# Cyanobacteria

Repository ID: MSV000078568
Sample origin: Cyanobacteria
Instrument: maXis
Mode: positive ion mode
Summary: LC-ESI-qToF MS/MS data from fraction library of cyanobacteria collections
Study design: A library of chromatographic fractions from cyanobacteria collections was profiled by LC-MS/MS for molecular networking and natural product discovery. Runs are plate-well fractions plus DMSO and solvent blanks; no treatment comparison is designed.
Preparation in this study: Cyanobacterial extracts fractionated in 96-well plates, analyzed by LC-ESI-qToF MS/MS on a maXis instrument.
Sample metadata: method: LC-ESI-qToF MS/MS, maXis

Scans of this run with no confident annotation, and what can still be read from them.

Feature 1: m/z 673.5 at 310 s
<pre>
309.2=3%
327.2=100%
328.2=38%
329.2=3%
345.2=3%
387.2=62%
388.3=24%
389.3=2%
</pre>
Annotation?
Best ion formula, uncertain: C40H65O8+. This ion alone may not settle the call.

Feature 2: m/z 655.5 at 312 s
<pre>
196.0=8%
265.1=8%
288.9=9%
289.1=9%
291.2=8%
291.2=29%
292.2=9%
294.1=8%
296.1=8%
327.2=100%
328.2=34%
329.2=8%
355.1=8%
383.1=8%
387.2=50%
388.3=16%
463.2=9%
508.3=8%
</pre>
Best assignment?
[M+H]+ of C37H59N5O5; a weak lead is dragonamide A, C#CCCCCC(C)C(=O)N(C)C(C(=O)N(C)C(C(=O)N(C)C(C(=O)N(C)C(Cc1ccccc1)C(N)=O)C(C)C)C(C)C)C(C)C or something close to it. Likely class: Carboxylic acids and derivatives. What was isolated is the M+1 isotope of that ion.

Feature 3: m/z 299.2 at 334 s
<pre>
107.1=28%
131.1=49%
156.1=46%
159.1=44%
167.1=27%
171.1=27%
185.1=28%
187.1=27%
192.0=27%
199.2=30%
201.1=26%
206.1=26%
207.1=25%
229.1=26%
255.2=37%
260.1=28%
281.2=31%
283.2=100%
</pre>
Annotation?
Best ion formula, uncertain: C20H27O2+.

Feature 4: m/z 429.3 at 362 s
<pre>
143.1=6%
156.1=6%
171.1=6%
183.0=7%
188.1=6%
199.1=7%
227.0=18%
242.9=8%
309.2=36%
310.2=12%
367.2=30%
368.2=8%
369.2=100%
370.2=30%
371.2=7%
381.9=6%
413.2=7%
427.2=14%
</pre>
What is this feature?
Best ion formula, uncertain: C24H38NaO5+. A better scan would help confirm this.
